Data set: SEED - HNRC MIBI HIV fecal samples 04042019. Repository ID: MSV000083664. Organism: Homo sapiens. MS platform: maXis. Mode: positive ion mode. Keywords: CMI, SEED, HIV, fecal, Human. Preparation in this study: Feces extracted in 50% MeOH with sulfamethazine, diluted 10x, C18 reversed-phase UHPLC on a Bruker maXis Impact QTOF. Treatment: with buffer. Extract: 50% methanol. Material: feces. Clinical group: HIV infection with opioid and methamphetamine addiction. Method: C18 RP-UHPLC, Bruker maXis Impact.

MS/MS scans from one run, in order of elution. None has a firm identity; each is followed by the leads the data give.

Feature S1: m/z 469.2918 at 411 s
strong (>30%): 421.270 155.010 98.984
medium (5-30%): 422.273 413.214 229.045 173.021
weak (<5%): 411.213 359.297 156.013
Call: Tentatively the lipid LPG O-16:1 (C22H45O8P, [M+H]+).
Peak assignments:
173.021: C3H10O6P+
155.010: C3H8O5P+
98.984: H4O4P+

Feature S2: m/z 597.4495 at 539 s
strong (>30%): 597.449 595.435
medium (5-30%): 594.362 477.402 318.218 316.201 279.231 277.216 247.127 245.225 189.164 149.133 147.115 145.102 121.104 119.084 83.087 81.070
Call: Ion formula probably C36H62NaO5+. Another ion of the same compound would help confirm this.

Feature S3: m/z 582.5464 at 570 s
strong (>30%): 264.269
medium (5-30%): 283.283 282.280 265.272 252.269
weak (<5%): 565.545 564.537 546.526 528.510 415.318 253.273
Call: Tentatively the lipid Cer 36:1;O3 (C36H71NO4, [M+H]+).
Peak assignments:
282.280: C18H36NO+
264.269: C18H34N+
252.269: C17H34N+

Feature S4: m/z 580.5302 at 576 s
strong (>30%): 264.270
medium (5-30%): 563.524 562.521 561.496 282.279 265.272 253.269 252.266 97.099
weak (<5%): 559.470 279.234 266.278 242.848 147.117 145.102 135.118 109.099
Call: Candidate ion formulas, none certain: C36H70NO4+, score 0.91. Top candidate: [M+H]+ of C36H69NO4. Assuming C36H70NO4+: assigned ions: 562.521 C36H68NO3+, 282.279 C18H36NO+, 264.270 C18H34N+. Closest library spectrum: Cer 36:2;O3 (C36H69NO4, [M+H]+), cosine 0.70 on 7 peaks; too weak to name it.

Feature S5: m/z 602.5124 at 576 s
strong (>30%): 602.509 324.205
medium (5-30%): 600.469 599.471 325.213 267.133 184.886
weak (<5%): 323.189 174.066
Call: Probably Cer 36:2;O3, C36H69NO4, as [M+Na]+. Another ion of the same compound would help confirm this.

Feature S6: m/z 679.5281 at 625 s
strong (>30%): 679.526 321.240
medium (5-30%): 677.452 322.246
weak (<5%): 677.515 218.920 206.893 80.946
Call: Likely formula C42H72O5 ([M+Na]+, ion C42H72NaO5+).
Peak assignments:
679.526: C42H72NaO5+ precursor
321.240: C18H34NaO3+
Structure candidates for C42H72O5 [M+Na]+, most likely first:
0.12 CCCCCCC(O)CC=CCCCCCCCC(=O)OC1CCC2(C)C(CCC3C2CCC2(C)C(C(C)CCC(=O)O)CCC32)C1 (in silico)
0.06 CCCCCCC(O)CC=CCCCCCCCC(=O)OC1CC2C(CCC3CCCCC32C)C2CCC(C(C)CCC(=O)O)C12C (in silico)
0.82 not listed

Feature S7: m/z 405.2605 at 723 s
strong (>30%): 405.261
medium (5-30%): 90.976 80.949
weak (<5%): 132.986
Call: Ion formula probably C22H38NaO5+. This scan alone may not settle the call.
